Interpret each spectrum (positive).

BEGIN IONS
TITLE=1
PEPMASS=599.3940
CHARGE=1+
95.086 100 C7H11+
109.101 78 C8H13+
135.117 71 C10H15+
107.085 64 C8H11+
203.179 62 C15H23+
229.195 61 C17H25+
175.148 58 C13H19+
121.101 57 C9H13+
189.164 55 C14H21+
133.101 54 C10H13+
161.132 51 C12H17+
177.164 46 C13H21+
149.133 45 C11H17+
147.117 44 C11H15+
81.070 42 C6H9+
215.179 42 C16H23+
119.085 42 C9H11+
163.148 41 C12H19+
201.163 40 C15H21+
187.148 36 C14H19+
217.195 35 C16H25+
123.117 35 C9H15+
423.361 35 C30H47O+
159.117 33 C12H15+
173.132 33 C13H17+
93.070 28 C7H9+
247.206 26 C17H27O+
145.101 23 C11H13+
END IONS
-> Tentatively soyasapogenol B 3-O-beta-glucuronide, CC1(C)CC(O)C2(C)CCC3(C)C(=CCC4C5(C)CCC(OC6OC(C(=O)O)C(O)C(O)C6O)C(C)(CO)C5CCC43C)C2C1 or a related isomer (C36H58O9, [M+H-2H2O]+). Confidence 0.51. tR 5.5 min.
Chance of each structure for C36H58O9 [M+H-2H2O]+: soyasapogenol B 3-O-beta-glucuronide, CC1(C)CC(O)C2(C)CCC3(C)C(=CCC4C5(C)CCC(OC6OC(C(=O)O)C(O)C(O)C6O)C(C)(CO)C5CCC43C)C2C1: 24%; none of these: 76%

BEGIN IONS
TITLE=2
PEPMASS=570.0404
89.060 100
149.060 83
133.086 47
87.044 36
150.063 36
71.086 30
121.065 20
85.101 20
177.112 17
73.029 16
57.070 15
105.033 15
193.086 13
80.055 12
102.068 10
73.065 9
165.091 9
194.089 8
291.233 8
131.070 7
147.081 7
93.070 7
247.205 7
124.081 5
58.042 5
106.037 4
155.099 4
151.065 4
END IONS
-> Small ions: 165.091 C10H13O2+, 133.086 C6H13O3+, 131.070 C6H11O3+, 121.065 C8H9O+, 93.070 C7H9+, 89.060 C4H9O2+, 87.044 C4H7O2+, 85.101 C6H13+, 73.065 C4H9O+, 73.029 C3H5O2+, 71.086 C5H11+. tR 6.5 min.

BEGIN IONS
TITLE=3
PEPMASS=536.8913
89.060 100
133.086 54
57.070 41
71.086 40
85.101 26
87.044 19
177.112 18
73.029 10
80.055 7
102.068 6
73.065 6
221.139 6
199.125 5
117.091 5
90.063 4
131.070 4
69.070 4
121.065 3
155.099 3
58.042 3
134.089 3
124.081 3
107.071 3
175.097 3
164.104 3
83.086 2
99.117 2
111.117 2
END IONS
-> Small ions: 133.086 C6H13O3+, 117.091 C6H13O2+, 89.060 C4H9O2+, 87.044 C4H7O2+, 85.101 C6H13+, 73.065 C4H9O+, 73.029 C3H5O2+, 71.086 C5H11+. tR 6.8 min.

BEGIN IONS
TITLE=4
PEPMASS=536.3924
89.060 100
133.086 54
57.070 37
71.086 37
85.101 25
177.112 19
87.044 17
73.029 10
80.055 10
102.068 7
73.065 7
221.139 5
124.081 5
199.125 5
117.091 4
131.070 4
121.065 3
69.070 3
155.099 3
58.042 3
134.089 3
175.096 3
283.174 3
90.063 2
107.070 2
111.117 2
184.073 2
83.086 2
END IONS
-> Small ions: 133.086 C6H13O3+, 89.060 C4H9O2+, 87.044 C4H7O2+, 85.101 C6H13+, 73.065 C4H9O+, 73.029 C3H5O2+, 71.086 C5H11+. tR 6.8 min.

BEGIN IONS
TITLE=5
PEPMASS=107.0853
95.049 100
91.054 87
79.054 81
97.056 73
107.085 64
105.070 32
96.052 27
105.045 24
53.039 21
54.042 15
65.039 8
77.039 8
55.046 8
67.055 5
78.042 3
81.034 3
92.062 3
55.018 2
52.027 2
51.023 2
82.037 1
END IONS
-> The ion is C8H11+. tR 5.8 min.

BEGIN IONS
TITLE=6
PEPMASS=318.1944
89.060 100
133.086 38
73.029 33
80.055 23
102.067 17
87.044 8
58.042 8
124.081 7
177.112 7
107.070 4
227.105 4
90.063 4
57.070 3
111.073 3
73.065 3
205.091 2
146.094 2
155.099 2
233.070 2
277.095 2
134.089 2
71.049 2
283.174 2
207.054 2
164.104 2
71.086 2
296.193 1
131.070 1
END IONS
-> Small ions: 89.060 C4H9O2+, 87.044 C4H7O2+, 73.029 C3H5O2+. tR 7.2 min.

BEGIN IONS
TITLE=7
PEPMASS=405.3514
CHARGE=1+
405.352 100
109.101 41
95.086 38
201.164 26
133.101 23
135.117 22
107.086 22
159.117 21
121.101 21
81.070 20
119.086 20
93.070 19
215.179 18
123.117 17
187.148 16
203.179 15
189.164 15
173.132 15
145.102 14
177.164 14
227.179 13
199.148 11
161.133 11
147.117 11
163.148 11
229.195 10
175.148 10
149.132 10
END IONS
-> Small ions: 173.132 C13H17+, 163.148 C12H19+, 161.133 C12H17+, 159.117 C12H15+, 149.132 C11H17+, 147.117 C11H15+, 135.117 C10H15+, 133.101 C10H13+, 123.117 C9H15+, 121.101 C9H13+, 119.086 C9H11+, 109.101 C8H13+, 107.086 C8H11+, 95.086 C7H11+, 93.070 C7H9+, 81.070 C6H9+. tR 5.5 min.

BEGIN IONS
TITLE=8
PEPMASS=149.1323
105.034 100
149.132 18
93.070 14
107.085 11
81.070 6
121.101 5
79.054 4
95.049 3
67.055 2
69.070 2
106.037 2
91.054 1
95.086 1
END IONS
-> The ion is C11H17+. tR 6.6 min.

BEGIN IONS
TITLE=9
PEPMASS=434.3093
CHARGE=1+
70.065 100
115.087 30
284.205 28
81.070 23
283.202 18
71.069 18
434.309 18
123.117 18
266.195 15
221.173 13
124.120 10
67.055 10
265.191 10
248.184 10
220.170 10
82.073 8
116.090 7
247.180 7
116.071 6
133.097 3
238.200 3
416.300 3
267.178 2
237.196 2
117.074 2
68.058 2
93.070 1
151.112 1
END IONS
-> The ion is C25H41N2O4+. What was isolated is the M+1 isotope of that ion. Confidence 0.94. tR 5.7 min.

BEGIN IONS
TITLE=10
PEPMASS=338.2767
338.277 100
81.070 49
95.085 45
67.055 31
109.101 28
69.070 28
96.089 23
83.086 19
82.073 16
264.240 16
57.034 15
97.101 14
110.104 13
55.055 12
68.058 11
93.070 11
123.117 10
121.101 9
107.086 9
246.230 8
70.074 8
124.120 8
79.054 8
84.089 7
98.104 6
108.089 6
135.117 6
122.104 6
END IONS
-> Tentatively the lipid MG 18:2 (C21H38O4, [M+H-H2O]+). What was isolated is the M+1 isotope of that ion. Confidence 0.65. tR 7.4 min.

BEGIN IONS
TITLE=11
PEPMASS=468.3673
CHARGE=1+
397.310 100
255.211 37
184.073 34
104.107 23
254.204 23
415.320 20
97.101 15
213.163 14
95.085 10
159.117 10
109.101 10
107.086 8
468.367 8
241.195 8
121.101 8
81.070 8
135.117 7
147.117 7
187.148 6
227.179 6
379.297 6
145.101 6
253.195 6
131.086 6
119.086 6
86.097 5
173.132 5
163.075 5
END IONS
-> Small ions: 173.132 C13H17+, 159.117 C12H15+, 147.117 C11H15+, 145.101 C11H13+, 135.117 C10H15+, 131.086 C10H11+, 121.101 C9H13+, 119.086 C9H11+, 109.101 C8H13+, 107.086 C8H11+, 104.107 C5H14NO+, 97.101 C7H13+, 95.085 C7H11+, 86.097 C5H12N+, 81.070 C6H9+. tR 5.7 min.

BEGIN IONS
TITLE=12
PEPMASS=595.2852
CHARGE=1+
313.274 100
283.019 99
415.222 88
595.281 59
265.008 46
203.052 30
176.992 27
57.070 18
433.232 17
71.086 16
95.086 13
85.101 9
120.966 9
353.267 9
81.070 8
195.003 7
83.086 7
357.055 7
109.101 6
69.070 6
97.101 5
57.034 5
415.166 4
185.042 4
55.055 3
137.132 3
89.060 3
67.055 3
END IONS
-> Tentative formulas, best first: C25H49NaO12P+ (92% of fragment height). The first would be C25H49O12P as [M+Na]+. If C25H49NaO12P+: fragments: 433.232 C19H39NaO7P+, 415.222 C19H37NaO6P+, 357.055 C9H19NaO11P+, 353.267 C19H38NaO4+, 313.274 C19H37O3+, 283.019 C6H13NaO9P+, 265.008 C6H11NaO8P+, 203.052 C6H12NaO6+, 195.003 C3H9NaO6P+, 176.992 C3H7NaO5P+, 109.101 C8H13+, 97.101 C7H13+, 95.086 C7H11+, 85.101 C6H13+, 83.086 C6H11+, 81.070 C6H9+, 71.086 C5H11+, 69.070 C5H9+, 57.070 C4H9+, 57.034 C3H5O+. Neutral losses: C6H10O5 to 433.232, C6H12O6 to 415.222. tR 6.0 min.

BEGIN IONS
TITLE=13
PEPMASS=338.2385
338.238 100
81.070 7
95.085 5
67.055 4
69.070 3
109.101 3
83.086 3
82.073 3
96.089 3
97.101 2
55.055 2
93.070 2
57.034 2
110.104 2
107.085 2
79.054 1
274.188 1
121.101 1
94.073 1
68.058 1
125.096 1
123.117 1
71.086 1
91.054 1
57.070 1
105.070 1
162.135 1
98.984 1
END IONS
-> Tentative composition C18H34NaO4+. What was isolated is the M+1 isotope of that ion. Confidence 0.69. tR 6.1 min.

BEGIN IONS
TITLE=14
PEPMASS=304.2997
304.300 100 C21H38N+ precursor
91.054 60 C7H7+
212.237 30 C14H30N+ (loss of C7H8)
58.066 21 C3H8N+
81.070 5 C6H9+
95.086 4 C7H11+
119.086 4 C9H11+
134.105 4
258.193 4
69.070 3 C5H9+
93.070 3 C7H9+
105.070 3 C8H9+
174.136 3
146.104 3
147.116 3 C11H15+
121.101 3 C9H13+
145.101 3 C11H13+
107.085 3 C8H11+
133.101 3 C10H13+
159.117 3 C12H15+
148.120 3
120.089 3
83.086 3 C6H11+
286.222 3
106.073 3
135.116 2 C10H15+
67.055 2
79.055 2
END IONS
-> [M]+ of C21H38N; probably Benzododecinium, CCCCCCCCCCCC[N+](C)(C)Cc1ccccc1 or a near isomer. Confidence 0.87. tR 6.4 min.
Chance of each structure for C21H38N [M]+: Benzododecinium, CCCCCCCCCCCC[N+](C)(C)Cc1ccccc1: 87%; none of these: 13%

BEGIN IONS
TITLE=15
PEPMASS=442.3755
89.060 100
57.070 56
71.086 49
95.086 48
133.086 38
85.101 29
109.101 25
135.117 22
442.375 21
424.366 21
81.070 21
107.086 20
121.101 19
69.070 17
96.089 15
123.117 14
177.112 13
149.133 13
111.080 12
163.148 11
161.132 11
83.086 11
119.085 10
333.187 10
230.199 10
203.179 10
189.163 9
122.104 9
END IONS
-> C30H49O2+; most likely C30H48O2 as [M+H]+. No structure assigned. What was isolated is the M+1 isotope of that ion. Confidence 0.76. tR 7.2 min.

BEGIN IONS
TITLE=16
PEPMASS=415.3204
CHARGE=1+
397.310 100 C27H41O2+ (loss of H2O)
213.164 30 C16H21+
89.060 28
119.085 28 C9H11+
95.086 27 C7H11+
201.164 26 C15H21+
159.117 23 C12H15+
109.101 20 C8H13+
147.117 20 C11H15+
231.174 20 C16H23O+
107.085 19 C8H11+
415.323 19 C27H43O3+ precursor
121.101 19 C9H13+
81.070 19 C6H9+
145.101 18 C11H13+
133.101 17 C10H13+
161.132 17 C12H17+
187.148 17 C14H19+
199.148 16 C15H19+
105.070 16 C8H9+
255.210 15 C19H27+
241.195 15 C18H25+
97.101 14 C7H13+
133.086 13
173.132 12 C13H17+
379.299 12 C27H39O+ (loss of 2 H2O)
135.117 11 C10H15+
157.101 11 C12H13+
END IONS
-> [M+H-2H2O]+ of C27H46O5; probably trihydroxycholestanoic acid, CC(CCCC(C)C1CCC2C3C(O)CC4CC(O)CCC4(C)C3CC(O)C12C)C(=O)O or a near isomer. Confidence 0.81. tR 6.9 min.
Chance of each structure for C27H46O5 [M+H-2H2O]+: trihydroxycholestanoic acid, CC(CCCC(C)C1CCC2C3C(O)CC4CC(O)CCC4(C)C3CC(O)C12C)C(=O)O: 20%; CC(CCCC(C)C1CC(O)C2C3C(O)CC4CC(O)CCC4(C)C3CCC12C)C(=O)O: 6%; CCC1C(O)C2C(CC(O)C3(C)C(C(C)CC(C)C(=O)O)CCC23)C2(C)CCC(O)CC12: 4%; none of these: 70%

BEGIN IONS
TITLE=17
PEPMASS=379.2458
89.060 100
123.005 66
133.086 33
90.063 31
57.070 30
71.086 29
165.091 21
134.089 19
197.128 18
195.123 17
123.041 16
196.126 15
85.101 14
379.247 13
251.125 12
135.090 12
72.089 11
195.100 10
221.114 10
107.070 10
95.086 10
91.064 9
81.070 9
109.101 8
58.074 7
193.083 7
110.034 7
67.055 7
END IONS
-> Small ions: 133.086 C6H13O3+, 109.101 C8H13+, 107.070 C4H11O3+, 95.086 C7H11+, 89.060 C4H9O2+, 85.101 C6H13+, 81.070 C6H9+, 71.086 C5H11+, 67.055 C5H7+, 57.070 C4H9+. tR 7.5 min.

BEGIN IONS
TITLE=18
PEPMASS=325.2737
81.070 100 C6H9+
95.085 92 C7H11+
279.232 82 C18H31O2+ (loss of C2H6O)
109.101 57 C8H13+
325.272 55 C20H37O3+ precursor
121.101 53 C9H13+
67.055 49 C5H7+
261.221 45 C18H29O+ (loss of C2H8O2)
69.070 43 C5H9+
123.117 40 C9H15+
93.070 35 C7H9+
139.112 31 C9H15O+
107.085 28 C8H11+
135.117 25 C10H15+
97.101 23 C7H13+
137.132 20 C10H17+
83.086 19 C6H11+
55.055 17 C4H7+
133.101 17 C10H13+
79.054 16 C6H7+
307.265 16
173.132 14 C13H17+
243.212 14 C18H27+ (loss of C2H10O3)
147.117 14 C11H15+
131.085 14 C10H11+
62.060 13
97.065 12 C6H9O+
149.133 12 C11H17+
END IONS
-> C20H37O3+; most likely C20H36O3 as [M+H]+. No structure assigned. Class: Fatty Acyls. Confidence 0.84. tR 7.5 min.

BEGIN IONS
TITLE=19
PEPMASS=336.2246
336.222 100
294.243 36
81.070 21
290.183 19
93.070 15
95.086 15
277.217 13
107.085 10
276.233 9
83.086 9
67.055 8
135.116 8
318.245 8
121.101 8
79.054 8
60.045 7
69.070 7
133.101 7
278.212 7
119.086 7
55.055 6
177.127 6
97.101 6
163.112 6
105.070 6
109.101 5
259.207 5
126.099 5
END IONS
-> Neutral losses: C2H6O to 290.183. Small ions: 135.116 C10H15+, 133.101 C10H13+, 121.101 C9H13+, 119.086 C9H11+, 109.101 C8H13+, 107.085 C8H11+, 105.070 C8H9+, 97.101 C7H13+, 95.086 C7H11+, 93.070 C7H9+, 83.086 C6H11+, 81.070 C6H9+, 79.054 C6H7+, 69.070 C5H9+, 67.055 C5H7+, 60.045 C2H6NO+. tR 6.4 min.

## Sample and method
Source given for the study: environmental samples
Instrument: Q Exactive
This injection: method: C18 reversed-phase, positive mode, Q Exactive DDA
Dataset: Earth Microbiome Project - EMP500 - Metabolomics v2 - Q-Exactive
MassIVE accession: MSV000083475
